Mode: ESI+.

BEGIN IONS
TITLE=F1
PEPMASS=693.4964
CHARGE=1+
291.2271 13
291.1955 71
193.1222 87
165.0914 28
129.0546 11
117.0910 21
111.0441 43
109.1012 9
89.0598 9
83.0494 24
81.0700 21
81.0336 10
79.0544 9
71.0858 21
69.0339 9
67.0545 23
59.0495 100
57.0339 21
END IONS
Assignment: Formula candidates: C39H70N2O6P+ (100% of fragment height). Small ions: 165.0914 C10H13O2+, 129.0546 C6H9O3+, 117.0910 C6H13O2+, 111.0441 C6H7O2+, 109.1012 C8H13+, 89.0598 C4H9O2+, 83.0494 C5H7O+, 81.0700 C6H9+, 81.0336 C5H5O+, 79.0544 C6H7+, 71.0858 C5H11+, 69.0339 C4H5O+, 67.0545 C5H7+, 59.0495 C3H7O+, 57.0339 C3H5O+. Observed at 9.5 min.

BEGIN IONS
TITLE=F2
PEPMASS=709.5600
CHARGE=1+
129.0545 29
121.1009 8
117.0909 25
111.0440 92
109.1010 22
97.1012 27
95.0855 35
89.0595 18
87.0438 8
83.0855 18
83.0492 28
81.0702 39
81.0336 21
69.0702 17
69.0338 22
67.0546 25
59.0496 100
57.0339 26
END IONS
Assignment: Best ion formula, uncertain: C42H77O8+. Estimated probability 0.70. Observed at 9.5 min.
Peaks: m/z 129.0545 C6H9O3+; m/z 121.1009 C9H13+; m/z 117.0909 C6H13O2+; m/z 111.0440 C6H7O2+; m/z 109.1010 C8H13+; m/z 97.1012 C7H13+; m/z 95.0855 C7H11+; m/z 87.0438 C4H7O2+; m/z 83.0855 C6H11+; m/z 83.0492 C5H7O+; m/z 81.0702 C6H9+; m/z 81.0336 C5H5O+; m/z 69.0702 C5H9+; m/z 69.0338 C4H5O+; m/z 67.0546 C5H7+; m/z 59.0496 C3H7O+; m/z 57.0339 C3H5O+

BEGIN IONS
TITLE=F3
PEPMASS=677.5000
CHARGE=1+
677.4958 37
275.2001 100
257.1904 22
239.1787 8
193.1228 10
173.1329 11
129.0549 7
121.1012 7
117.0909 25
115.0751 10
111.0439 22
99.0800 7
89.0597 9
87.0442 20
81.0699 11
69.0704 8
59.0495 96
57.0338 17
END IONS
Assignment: Formula candidates: C40H69O8+ (97% of fragment height). Small ions: 173.1329 C13H17+, 129.0549 C6H9O3+, 121.1012 C9H13+, 117.0909 C6H13O2+, 115.0751 C6H11O2+, 111.0439 C6H7O2+, 99.0800 C6H11O+, 89.0597 C4H9O2+, 87.0442 C4H7O2+, 81.0699 C6H9+, 69.0704 C5H9+, 59.0495 C3H7O+, 57.0338 C3H5O+. Observed at 9.5 min.

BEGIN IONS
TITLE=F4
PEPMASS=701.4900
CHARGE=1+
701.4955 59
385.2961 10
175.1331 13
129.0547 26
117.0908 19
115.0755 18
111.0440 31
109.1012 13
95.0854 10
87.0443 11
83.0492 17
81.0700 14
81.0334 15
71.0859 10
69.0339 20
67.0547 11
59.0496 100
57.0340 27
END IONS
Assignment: Formula candidates: C42H70O6P+ (100% of fragment height). If right, neutral C42H69O6P, [M+H]+. If C42H70O6P+: peaks explained: 175.1331 C9H19O3+, 129.0547 C6H9O3+, 117.0908 C6H13O2+, 115.0755 C6H11O2+, 111.0440 C6H7O2+, 109.1012 C8H13+, 95.0854 C7H11+, 87.0443 C4H7O2+, 83.0492 C5H7O+, 81.0700 C6H9+, 81.0334 C5H5O+, 71.0859 C5H11+, 69.0339 C4H5O+, 67.0547 C5H7+, 59.0496 C3H7O+, 57.0340 C3H5O+. Observed at 9.5 min.

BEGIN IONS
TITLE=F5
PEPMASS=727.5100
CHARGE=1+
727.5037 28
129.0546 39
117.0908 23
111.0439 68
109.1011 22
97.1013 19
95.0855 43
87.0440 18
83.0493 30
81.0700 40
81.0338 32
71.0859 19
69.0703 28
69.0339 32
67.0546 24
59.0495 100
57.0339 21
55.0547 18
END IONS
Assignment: Formula candidates: C39H71N2O10+ (100% of fragment height). Small ions: 129.0546 C6H9O3+, 117.0908 C6H13O2+, 111.0439 C6H7O2+, 109.1011 C8H13+, 97.1013 C7H13+, 95.0855 C7H11+, 87.0440 C4H7O2+, 83.0493 C5H7O+, 81.0700 C6H9+, 81.0338 C5H5O+, 71.0859 C5H11+, 69.0703 C5H9+, 69.0339 C4H5O+, 67.0546 C5H7+, 59.0495 C3H7O+, 57.0339 C3H5O+, 55.0547 C4H7+. Observed at 9.6 min.

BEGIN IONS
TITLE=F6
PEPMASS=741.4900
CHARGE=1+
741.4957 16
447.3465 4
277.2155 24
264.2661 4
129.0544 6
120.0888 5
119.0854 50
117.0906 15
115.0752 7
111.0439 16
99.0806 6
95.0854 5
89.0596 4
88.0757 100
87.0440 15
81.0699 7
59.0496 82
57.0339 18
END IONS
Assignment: Formula candidates: C39H69N2O11+ (92% of fragment height). Small ions: 129.0544 C6H9O3+, 119.0854 C9H11+, 117.0906 C6H13O2+, 115.0752 C6H11O2+, 111.0439 C6H7O2+, 99.0806 C6H11O+, 95.0854 C7H11+, 88.0757 C4H10NO+, 87.0440 C4H7O2+, 81.0699 C6H9+, 59.0496 C3H7O+, 57.0339 C3H5O+. Observed at 9.6 min.

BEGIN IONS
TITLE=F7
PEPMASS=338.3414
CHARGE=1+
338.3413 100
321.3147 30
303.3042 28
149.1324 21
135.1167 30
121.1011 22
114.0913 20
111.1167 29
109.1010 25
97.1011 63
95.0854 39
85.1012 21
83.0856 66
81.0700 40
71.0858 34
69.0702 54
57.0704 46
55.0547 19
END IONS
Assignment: C22H44NO+; most likely C22H43NO as [M+H]+. No structure assigned. Estimated probability 0.95. Observed at 9.6 min.
Peaks: m/z 338.3413 C22H44NO+ precursor; m/z 321.3147 C22H41O+ (loss of NH3); m/z 303.3042 C22H39+ (loss of H2O + NH3); m/z 149.1324 C11H17+ (loss of C11H27NO); m/z 135.1167 C10H15+; m/z 121.1011 C9H13+; m/z 114.0913 C6H12NO+; m/z 111.1167 C8H15+; m/z 109.1010 C8H13+; m/z 97.1011 C7H13+; m/z 95.0854 C7H11+; m/z 85.1012 C6H13+; m/z 83.0856 C6H11+; m/z 81.0700 C6H9+; m/z 71.0858 C5H11+; m/z 69.0702 C5H9+; m/z 57.0704 C4H9+; m/z 55.0547 C4H7+

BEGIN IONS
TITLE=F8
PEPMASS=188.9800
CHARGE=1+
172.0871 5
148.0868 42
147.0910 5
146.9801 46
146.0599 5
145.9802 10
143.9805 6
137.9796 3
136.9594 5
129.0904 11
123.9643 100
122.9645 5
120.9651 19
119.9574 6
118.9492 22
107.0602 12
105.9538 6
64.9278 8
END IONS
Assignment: Likely inorganic or metal-containing ion. Estimated probability 0.80. Observed at 9.6 min.

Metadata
Sample origin: Mus musculus
Instrument: Q Exactive
Sample metadata: strain: C57BL/6N; extract: methanol-water (4:1); treatment: sleep deprivation; method: C18 reverse phase, positive mode, Q Exactive; material: serum
Title: ONR Primary - plasma
Repository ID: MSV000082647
